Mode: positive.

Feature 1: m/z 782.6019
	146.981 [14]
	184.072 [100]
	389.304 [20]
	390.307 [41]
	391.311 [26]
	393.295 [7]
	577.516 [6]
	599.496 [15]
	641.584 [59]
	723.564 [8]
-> Tentative composition C45H85NO7P+. This scan alone may not settle the call. Retention time: 3519 s.
Peak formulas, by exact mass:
184.072: C5H15NO4P+
389.304: C25H41O3+
577.516: C37H69O4+
641.584: C43H77O3+
723.564: C43H80O6P+ (C2H5NO lost)

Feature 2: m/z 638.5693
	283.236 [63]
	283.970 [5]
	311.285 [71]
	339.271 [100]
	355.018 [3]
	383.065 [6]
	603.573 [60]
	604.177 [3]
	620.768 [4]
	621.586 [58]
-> Composition C39H76NO5+; not identified further. This scan alone may not settle the call. Much of the strong signal is not assigned to this ion. Retention time: 3524 s.

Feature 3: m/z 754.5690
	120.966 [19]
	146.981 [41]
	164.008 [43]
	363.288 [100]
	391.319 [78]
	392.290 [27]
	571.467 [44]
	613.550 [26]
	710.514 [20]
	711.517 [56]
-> Tentative composition C43H81NO7P+. Likely class: Glycerophospholipids. Retention time: 3524 s.
Peak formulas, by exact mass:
363.288: C23H39O3+
391.319: C25H43O3+
392.290: C20H43NO4P+
571.467: C37H63O4+
613.550: C41H73O3+
711.517: C40H74NO7P+•

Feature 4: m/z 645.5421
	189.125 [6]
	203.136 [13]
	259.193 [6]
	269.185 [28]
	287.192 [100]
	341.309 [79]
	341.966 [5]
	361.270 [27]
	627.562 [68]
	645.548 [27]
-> Tentative composition C41H73O5+. This scan alone may not settle the call. Much of the strong signal is not assigned to this ion. Retention time: 3533 s.

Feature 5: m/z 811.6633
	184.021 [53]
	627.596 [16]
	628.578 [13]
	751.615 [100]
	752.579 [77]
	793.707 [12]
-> Tentative composition C47H92N2O6P+. This scan alone may not settle the call. Retention time: 3547 s.

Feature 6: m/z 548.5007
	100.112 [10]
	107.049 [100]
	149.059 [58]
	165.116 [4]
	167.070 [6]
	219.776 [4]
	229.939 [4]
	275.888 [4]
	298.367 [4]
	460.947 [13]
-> [M+NH4]+ of C35H62O3; probably Irganox 1076, CCCCCCCCCCCCCCCCCCOC(=O)CCc1cc(C(C)(C)C)c(O)c(C(C)(C)C)c1 or a near isomer. Likely class: Fatty Acyls. Retention time: 3550 s.
Peak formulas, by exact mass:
107.049: C7H7O+
149.059: C9H9O2+
167.070: C9H11O3+
Structure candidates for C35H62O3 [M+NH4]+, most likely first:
Irganox 1076, CCCCCCCCCCCCCCCCCCOC(=O)CCc1cc(C(C)(C)C)c(O)c(C(C)(C)C)c1: 33%
CCCCCCCCCCCC(CCCCCC)OC(=O)CCc1cc(C(C)(C)C)c(O)c(C(C)(C)C)c1: 5%
not listed: 62%

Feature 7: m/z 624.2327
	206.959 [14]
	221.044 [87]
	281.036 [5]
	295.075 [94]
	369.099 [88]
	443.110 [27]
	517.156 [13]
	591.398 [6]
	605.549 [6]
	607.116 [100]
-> Likely siloxane background ion. This scan alone may not settle the call. Retention time: 3551 s.

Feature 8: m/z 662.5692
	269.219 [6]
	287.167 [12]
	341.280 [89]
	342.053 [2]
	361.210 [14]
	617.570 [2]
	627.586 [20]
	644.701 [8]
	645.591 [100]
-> Composition C41H76NO5+; not identified further. This scan alone may not settle the call. Much of the strong signal is not assigned to this ion. Retention time: 3557 s.

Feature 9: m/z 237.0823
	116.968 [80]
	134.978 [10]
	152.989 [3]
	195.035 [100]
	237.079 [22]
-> Probably not a sample metabolite as such: calcium adduct ion, CaC8H21O3S+. Retention time: 3559 s.

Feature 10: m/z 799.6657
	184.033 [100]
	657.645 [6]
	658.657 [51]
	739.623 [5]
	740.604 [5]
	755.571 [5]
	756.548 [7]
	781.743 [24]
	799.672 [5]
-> Tentative composition C46H92N2O6P+. This scan alone may not settle the call. Much of the strong signal is not assigned to this ion. Retention time: 3560 s.

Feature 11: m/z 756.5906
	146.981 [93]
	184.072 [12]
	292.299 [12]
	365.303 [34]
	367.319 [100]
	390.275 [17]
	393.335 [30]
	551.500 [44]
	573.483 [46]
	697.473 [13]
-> Tentative composition C43H83NO7P+. Retention time: 3560 s.
Peak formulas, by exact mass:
184.072: C5H15NO4P+
292.299: C20H38N+
365.303: C23H41O3+
367.319: C23H43O3+
390.275: C20H41NO4P+
393.335: C25H45O3+
551.500: C35H67O4+
573.483: C37H65O4+

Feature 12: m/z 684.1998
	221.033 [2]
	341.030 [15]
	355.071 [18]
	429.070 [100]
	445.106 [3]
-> Likely siloxane background ion. This scan alone may not settle the call. Retention time: 3565 s.

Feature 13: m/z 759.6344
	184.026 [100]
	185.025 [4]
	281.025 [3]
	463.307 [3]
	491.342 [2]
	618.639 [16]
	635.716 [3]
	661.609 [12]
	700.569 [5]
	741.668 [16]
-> Tentative composition C43H88N2O6P+. This scan alone may not settle the call. Retention time: 3569 s.

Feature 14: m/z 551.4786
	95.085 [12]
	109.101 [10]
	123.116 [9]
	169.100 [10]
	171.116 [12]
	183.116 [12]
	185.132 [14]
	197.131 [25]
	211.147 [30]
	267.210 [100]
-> Tentative composition C38H63O2+. Retention time: 3570 s.
Peak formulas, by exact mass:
95.085: C7H11+
109.101: C8H13+
123.116: C9H15+
169.100: C13H13+
171.116: C13H15+
183.116: C14H15+
185.132: C14H17+
197.131: C15H17+
211.147: C16H19+
267.210: C20H27+
Structure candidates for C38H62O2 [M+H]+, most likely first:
CCCCCCCCCCCCCCCCCC(=O)OCC=C(C)C=CC=C(C)C=CC1=C(C)C=CCC1(C)C (in silico): 18%
not listed: 82%

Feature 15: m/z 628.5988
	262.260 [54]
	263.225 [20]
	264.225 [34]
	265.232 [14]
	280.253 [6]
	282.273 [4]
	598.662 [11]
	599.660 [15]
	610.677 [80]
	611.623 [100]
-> Composition C42H78NO2+; not identified further. This scan alone may not settle the call. Much of the strong signal is not assigned to this ion. Retention time: 3586 s.

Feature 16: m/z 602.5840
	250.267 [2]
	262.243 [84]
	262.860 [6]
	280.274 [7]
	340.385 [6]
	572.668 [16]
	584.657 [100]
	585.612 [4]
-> Composition C40H76NO2+; not identified further. This scan alone may not settle the call. Much of the strong signal is not assigned to this ion. Retention time: 3598 s.

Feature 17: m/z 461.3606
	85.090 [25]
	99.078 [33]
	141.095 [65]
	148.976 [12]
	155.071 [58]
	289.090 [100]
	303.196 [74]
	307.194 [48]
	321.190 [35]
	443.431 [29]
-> Composition C29H49O4+; not identified further. This scan alone may not settle the call. Much of the strong signal is not assigned to this ion. Retention time: 3605 s.

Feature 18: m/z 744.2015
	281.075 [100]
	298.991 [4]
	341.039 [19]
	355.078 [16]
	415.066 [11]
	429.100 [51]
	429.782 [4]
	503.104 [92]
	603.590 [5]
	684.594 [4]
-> Likely siloxane background ion. This scan alone may not settle the call. Retention time: 3630 s.

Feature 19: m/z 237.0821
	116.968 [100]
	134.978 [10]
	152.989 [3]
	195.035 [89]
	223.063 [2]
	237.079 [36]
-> Probably not a sample metabolite as such: calcium adduct ion, CaC8H21O3S+. Retention time: 3634 s.

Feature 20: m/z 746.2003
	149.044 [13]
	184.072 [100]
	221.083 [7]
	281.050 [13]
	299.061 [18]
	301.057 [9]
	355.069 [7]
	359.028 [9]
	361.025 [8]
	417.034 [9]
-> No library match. Formula candidates: C24H44NO23S+ (100% of fragment height). Retention time: 3634 s.

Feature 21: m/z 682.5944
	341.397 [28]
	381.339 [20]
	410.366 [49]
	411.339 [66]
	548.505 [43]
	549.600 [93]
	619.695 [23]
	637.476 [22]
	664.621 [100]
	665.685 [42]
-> Tentative composition C41H80NO6+. Much of the strong signal is not assigned to this ion. Retention time: 3652 s.

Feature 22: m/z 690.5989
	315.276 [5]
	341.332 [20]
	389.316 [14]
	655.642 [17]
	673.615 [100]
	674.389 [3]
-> Likely inorganic or metal-containing ion. Retention time: 3662 s.

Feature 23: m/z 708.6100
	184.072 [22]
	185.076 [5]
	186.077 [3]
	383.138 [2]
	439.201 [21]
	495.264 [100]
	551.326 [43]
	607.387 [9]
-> Tentative composition C43H82NO6+. The call may need more than this one scan. Much of the strong signal is not assigned to this ion. Retention time: 3667 s.

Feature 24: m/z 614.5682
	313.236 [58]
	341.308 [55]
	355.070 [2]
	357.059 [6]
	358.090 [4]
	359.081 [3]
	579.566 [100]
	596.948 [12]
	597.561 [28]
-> Composition C37H76NO5+; not identified further. Retention time: 3674 s.

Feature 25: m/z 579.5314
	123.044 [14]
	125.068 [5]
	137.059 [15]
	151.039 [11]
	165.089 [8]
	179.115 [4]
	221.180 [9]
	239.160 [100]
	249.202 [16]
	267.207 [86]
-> Composition C37H71O4+; not identified further. This scan alone may not settle the call. Retention time: 3675 s.

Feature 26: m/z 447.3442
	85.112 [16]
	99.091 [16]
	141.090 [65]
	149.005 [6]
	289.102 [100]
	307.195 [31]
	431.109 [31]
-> Tentative composition C28H47O4+. Much of the strong signal is not assigned to this ion. Retention time: 3689 s.

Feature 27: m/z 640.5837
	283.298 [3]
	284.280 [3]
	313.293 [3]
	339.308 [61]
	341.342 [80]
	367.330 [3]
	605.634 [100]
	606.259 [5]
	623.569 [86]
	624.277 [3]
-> Tentative composition C39H78NO5+. Much of the strong signal is not assigned to this ion. Retention time: 3692 s.

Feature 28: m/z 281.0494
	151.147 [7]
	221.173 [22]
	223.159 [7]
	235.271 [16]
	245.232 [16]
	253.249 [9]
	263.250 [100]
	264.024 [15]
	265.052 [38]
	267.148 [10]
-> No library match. No confident formula. Losses from the precursor: NH3 to 264.024. Retention time: 3694 s.

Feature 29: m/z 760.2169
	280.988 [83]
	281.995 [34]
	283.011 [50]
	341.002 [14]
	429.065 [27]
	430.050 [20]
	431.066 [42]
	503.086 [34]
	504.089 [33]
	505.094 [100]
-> Likely siloxane background ion. This scan alone may not settle the call. Retention time: 3695 s.

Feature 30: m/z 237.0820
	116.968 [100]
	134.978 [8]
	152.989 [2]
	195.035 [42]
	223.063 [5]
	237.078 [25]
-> Probably not a sample metabolite as such: calcium adduct ion, CaC8H21O3S+. Retention time: 3696 s.

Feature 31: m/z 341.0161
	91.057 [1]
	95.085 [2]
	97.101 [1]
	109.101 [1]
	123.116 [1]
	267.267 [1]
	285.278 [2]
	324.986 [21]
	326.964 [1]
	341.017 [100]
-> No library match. Formula candidates: C10H15O9P2+ (71% of fragment height). Low-mass fragments fit 109.101 C8H13+, 95.085 C7H11+. Retention time: 3696 s.

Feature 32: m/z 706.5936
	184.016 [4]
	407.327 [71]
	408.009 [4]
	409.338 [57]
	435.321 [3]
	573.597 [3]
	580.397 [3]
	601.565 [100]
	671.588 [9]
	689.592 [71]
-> Tentative composition C43H80NO6+. Retention time: 3698 s.

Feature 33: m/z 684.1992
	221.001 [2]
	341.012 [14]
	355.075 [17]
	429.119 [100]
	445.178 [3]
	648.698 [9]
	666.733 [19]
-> Likely siloxane background ion. This scan alone may not settle the call. Retention time: 3702 s.

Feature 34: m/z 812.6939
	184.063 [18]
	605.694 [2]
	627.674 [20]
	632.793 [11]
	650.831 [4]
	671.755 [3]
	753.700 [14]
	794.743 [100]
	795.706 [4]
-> Tentative composition C48H94NO8+. Much of the strong signal is not assigned to this ion. Retention time: 3703 s.

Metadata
Source: Mus musculus
Instrument: LTQ Orbitrap Velos Pro
Preparation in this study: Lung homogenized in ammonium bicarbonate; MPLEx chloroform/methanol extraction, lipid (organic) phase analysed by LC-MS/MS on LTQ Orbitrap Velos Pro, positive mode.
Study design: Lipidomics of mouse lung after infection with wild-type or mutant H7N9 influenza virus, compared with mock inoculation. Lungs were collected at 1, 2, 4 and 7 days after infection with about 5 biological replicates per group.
Material: lung
Time: 2 days
Method: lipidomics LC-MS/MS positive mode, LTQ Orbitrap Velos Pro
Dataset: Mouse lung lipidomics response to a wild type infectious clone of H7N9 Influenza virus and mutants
